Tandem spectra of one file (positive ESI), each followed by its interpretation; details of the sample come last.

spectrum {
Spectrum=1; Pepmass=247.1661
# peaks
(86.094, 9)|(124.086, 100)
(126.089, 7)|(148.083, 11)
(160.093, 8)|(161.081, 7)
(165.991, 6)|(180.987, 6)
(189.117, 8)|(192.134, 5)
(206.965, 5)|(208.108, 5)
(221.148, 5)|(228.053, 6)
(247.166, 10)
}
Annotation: Best ion formula, uncertain: C12H19N6+. A better scan would help confirm this. Confidence 0.90. Elutes at 8.2 min.
Fragment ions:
  247.166: C12H19N6+ precursor
  161.081: C8H9N4+ loss of C4H10N2
  124.086: C6H10N3+

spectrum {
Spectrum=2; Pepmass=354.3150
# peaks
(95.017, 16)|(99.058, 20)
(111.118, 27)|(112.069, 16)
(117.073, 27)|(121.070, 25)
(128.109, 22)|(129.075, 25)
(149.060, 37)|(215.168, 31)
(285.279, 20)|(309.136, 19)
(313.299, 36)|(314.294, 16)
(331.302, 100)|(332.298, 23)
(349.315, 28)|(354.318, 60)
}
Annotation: Low-mass fragments fit 111.118 C8H15+. Elutes at 7.7 min.

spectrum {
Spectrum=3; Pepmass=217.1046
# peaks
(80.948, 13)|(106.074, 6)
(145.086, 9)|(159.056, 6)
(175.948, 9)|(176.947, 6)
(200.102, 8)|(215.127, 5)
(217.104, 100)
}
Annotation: Likely inorganic or metal-containing ion. A better scan would help confirm this. Confidence 0.67. Elutes at 7.9 min.

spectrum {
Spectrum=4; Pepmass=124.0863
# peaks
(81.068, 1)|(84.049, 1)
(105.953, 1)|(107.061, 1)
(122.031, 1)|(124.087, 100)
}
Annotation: Best ion formula, uncertain: C6H10N3+. Elutes at 7.4 min.

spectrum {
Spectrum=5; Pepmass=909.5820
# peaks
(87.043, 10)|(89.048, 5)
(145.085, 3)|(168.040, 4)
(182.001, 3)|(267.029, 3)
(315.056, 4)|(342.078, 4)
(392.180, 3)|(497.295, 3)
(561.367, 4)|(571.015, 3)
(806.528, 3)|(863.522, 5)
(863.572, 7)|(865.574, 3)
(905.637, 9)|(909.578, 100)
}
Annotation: Losses from the precursor: CH2O2 to 863.572. Low-mass fragments fit 87.043 C4H7O2+. Elutes at 6.9 min.

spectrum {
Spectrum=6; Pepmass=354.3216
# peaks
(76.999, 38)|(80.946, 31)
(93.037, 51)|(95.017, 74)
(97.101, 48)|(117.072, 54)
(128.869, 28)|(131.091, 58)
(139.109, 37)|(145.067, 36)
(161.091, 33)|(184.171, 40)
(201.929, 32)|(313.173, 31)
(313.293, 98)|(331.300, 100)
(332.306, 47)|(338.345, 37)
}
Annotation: Low-mass fragments fit 97.101 C7H13+. Elutes at 7.1 min.

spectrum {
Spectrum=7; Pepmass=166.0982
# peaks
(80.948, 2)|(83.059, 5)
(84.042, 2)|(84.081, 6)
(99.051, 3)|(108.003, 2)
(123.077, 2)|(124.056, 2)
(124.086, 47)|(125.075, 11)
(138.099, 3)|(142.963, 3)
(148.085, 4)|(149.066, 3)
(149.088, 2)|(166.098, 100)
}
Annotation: Ion C8H12N3O+, likely [M+H]+ of C8H11N3O; structure open. A better scan would help confirm this. Confidence 0.72. Elutes at 7.9 min.
Fragment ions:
  166.098: C8H12N3O+ precursor
  124.086: C6H10N3+ loss of C2H2O
  84.081: C5H10N+ loss of C3H2N2O
  83.059: C4H7N2+ loss of C4H5NO
Ranked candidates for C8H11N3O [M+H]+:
  CC(=O)Nc1cnc(C)nc1C (in silico): 0.05
  N-(2,5-dimethylpyrimidin-4-yl)acetamide, CC(=O)Nc1nc(C)ncc1C (in silico): 0.05
  N-(4,6-dimethylpyrimidin-2-yl)acetamide, CC(=O)Nc1nc(C)cc(C)n1: 0.04
  1-(4,6-dimethyl-1,3,5-triazin-2-yl)propan-2-one, CC(=O)Cc1nc(C)nc(C)n1: 0.04
  other: 0.82

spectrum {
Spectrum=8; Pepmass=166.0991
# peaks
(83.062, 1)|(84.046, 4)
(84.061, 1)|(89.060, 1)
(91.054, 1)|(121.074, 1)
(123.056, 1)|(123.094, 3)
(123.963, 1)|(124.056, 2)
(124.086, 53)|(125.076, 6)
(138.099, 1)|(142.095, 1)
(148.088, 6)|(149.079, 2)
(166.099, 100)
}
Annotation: Losses from the precursor: H2O to 148.088. Low-mass fragments fit 84.046 C4H6NO+. Elutes at 8.3 min.

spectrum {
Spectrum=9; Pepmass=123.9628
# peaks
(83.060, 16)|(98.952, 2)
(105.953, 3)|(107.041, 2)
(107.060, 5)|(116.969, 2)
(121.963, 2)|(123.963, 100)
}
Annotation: Losses from the precursor: H2O to 105.953. Elutes at 8.1 min.

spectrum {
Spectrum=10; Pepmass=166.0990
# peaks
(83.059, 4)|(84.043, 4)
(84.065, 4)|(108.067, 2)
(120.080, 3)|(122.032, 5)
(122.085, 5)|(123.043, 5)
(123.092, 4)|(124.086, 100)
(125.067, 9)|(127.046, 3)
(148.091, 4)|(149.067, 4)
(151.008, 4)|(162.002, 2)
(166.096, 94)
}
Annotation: Ranked ion formulas (unconfirmed): C8H12N3O+, score 0.46. Elutes at 7.4 min.

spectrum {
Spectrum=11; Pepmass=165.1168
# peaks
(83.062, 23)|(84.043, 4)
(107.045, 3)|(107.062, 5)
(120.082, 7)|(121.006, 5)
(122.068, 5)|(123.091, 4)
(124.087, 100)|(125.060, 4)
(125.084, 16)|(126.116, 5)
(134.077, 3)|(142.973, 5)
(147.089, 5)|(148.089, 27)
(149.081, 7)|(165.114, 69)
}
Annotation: Low-mass fragments fit 120.082 C8H10N+. Elutes at 8.2 min.

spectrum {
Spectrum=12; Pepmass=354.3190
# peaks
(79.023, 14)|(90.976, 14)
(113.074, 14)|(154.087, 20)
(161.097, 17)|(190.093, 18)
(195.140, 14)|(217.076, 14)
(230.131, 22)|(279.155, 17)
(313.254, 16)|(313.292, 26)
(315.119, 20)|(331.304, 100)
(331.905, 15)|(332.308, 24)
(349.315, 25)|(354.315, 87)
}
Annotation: Low-mass fragments fit 154.087 C8H12NO2+. Elutes at 8.1 min.

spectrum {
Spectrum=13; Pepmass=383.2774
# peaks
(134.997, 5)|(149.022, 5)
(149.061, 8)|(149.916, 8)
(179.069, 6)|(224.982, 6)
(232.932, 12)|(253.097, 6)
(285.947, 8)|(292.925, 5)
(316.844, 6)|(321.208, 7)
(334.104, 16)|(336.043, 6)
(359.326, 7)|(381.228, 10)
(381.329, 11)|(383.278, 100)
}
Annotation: Best ion formula, uncertain: C22H39O5+. A better scan would help confirm this. Elutes at 7.2 min.

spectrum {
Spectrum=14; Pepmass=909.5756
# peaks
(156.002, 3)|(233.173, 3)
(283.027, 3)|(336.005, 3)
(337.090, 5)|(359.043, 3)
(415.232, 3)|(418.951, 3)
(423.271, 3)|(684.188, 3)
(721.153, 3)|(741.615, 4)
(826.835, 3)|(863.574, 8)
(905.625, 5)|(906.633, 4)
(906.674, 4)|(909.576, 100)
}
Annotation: Losses from the precursor: CH2O2 to 863.574. Elutes at 6.9 min.

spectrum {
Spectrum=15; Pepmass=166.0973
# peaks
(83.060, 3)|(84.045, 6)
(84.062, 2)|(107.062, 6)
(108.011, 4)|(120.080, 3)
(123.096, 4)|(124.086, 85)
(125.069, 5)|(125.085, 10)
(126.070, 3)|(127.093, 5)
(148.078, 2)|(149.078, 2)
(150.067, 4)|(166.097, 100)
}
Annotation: Ion C8H12N3O+, likely [M+H]+ of C8H11N3O; structure open. A better scan would help confirm this. Confidence 0.83. Elutes at 7.9 min.
Fragment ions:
  166.097: C8H12N3O+ precursor
  150.067: C7H8N3O+ loss of CH4
  124.086: C6H10N3+ loss of C2H2O
  84.045: C4H6NO+ loss of C4H6N2
Ranked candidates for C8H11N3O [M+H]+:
  N-(2,5-dimethylpyrimidin-4-yl)acetamide, CC(=O)Nc1nc(C)ncc1C (in silico): 0.06
  N-(2,6-dimethylpyrimidin-4-yl)acetamide, CC(=O)Nc1cc(C)nc(C)n1 (in silico): 0.05
  N-(4,6-dimethylpyrimidin-2-yl)acetamide, CC(=O)Nc1nc(C)cc(C)n1: 0.05
  other: 0.84

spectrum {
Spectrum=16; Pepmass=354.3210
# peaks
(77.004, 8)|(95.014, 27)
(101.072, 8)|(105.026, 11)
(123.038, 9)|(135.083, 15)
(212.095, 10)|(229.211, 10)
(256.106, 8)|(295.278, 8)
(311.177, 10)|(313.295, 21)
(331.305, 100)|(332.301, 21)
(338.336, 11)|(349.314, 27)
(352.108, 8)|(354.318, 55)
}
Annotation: Low-mass fragments fit 101.072 C4H9N2O+. Elutes at 7.8 min.

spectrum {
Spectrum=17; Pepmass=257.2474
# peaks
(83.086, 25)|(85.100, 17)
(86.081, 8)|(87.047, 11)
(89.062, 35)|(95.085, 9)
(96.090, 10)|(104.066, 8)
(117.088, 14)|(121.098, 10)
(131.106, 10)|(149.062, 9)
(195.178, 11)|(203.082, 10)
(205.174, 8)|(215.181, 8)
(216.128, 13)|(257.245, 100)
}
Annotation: Composition C16H33O2+; not identified further. Elutes at 7.5 min.

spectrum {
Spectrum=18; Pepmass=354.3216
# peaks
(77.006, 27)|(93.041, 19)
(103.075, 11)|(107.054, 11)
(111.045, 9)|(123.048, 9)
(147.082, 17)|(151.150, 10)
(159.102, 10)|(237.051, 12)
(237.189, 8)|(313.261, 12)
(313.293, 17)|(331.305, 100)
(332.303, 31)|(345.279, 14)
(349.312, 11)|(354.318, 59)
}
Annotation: Low-mass fragments fit 111.045 C6H7O2+. Elutes at 8.0 min.

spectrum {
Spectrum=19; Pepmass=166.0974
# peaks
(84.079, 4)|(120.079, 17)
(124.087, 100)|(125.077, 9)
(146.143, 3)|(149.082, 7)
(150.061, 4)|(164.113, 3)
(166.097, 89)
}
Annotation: Ranked ion formulas (unconfirmed): C8H12N3O+, score 0.08. Losses from the precursor: C2H2O to 124.087. Elutes at 7.2 min.

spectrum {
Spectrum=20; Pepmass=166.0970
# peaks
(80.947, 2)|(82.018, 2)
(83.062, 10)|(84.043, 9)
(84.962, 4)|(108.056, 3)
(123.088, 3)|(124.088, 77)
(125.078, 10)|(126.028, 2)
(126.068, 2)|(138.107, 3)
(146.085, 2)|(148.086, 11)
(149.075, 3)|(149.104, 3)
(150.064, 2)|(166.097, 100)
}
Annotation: Best ion formula, uncertain: C8H12N3O+. A better scan would help confirm this. Confidence 0.69. Elutes at 8.1 min.
Fragment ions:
  166.097: C8H12N3O+ precursor
  148.086: C8H10N3+ loss of H2O
  124.088: C6H10N3+ loss of C2H2O
  83.062: C4H7N2+ loss of C4H5NO
Ranked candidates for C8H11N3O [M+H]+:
  CC(=O)Nc1cnc(C)nc1C (in silico): 0.05
  N-(2,5-dimethylpyrimidin-4-yl)acetamide, CC(=O)Nc1nc(C)ncc1C (in silico): 0.04
  N-(4,6-dimethylpyrimidin-2-yl)acetamide, CC(=O)Nc1nc(C)cc(C)n1: 0.04
  1-(4,6-dimethyl-1,3,5-triazin-2-yl)propan-2-one, CC(=O)Cc1nc(C)nc(C)n1: 0.04
  other: 0.83

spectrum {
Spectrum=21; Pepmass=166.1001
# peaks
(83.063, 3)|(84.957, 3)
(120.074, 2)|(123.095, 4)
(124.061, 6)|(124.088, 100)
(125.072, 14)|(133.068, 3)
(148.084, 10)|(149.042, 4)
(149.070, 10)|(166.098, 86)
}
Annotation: Ion C8H12N3O+, likely [M+H]+ of C8H11N3O; structure open. Confidence 0.84. Elutes at 7.5 min.
Fragment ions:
  166.098: C8H12N3O+ precursor
  125.072: C6H9N2O+ loss of C2H3N
  124.088: C6H10N3+ loss of C2H2O
Ranked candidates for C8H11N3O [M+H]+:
  CC(=O)Nc1ccc(C)c(N)n1 (in silico): 0.05
  CC(=O)Nc1nc(N)ccc1C (in silico): 0.05
  other: 0.90

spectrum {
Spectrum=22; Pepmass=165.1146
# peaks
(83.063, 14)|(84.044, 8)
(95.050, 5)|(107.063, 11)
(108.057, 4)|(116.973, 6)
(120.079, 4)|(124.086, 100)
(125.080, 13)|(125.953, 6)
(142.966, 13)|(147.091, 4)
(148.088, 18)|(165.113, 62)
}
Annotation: Best ion formula, uncertain: C8H13N4+. A better scan would help confirm this. Confidence 0.59. Elutes at 7.7 min.
Fragment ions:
  165.113: C8H13N4+ precursor
  148.088: C8H10N3+ loss of NH3
  124.086: C6H10N3+ loss of C2H3N

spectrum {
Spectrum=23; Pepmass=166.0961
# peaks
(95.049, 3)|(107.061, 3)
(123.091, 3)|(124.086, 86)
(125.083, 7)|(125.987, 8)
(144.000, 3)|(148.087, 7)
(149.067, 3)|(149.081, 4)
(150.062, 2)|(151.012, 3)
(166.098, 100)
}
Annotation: Ion C8H12N3O+, likely [M+H]+ of C8H11N3O; structure open. Confidence 0.85. Elutes at 7.4 min.
Fragment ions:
  166.098: C8H12N3O+ precursor
  148.087: C8H10N3+ loss of H2O
  124.086: C6H10N3+ loss of C2H2O
  107.061: C6H7N2+ loss of C2H5NO
Ranked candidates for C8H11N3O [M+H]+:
  CC(=O)Nc1ccc(C)c(N)n1 (in silico): 0.08
  CC(=O)Nc1cc(C)cc(N)n1 (in silico): 0.04
  CC(=O)Nc1nc(N)ccc1C (in silico): 0.03
  other: 0.85

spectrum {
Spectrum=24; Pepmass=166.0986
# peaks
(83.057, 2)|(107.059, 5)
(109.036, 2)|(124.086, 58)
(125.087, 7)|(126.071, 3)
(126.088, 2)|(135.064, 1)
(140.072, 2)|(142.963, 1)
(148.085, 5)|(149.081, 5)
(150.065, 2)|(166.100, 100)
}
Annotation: Ranked ion formulas (unconfirmed): C8H12N3O+, score 0.15. Elutes at 8.2 min.

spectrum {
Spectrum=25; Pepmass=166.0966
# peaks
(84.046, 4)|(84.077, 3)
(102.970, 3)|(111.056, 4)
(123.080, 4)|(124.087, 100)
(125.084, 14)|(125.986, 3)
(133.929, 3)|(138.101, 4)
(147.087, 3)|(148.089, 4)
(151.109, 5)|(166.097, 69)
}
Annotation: Ranked ion formulas (unconfirmed): C8H12N3O+, score 0.69. Top candidate: [M+H]+ of C8H11N3O. Elutes at 7.2 min.

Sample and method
Acquired on: impact
Method: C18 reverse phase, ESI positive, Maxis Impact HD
Run type: blank
Dataset: Malawi Legume Study
Tags: Stool, metabolomics
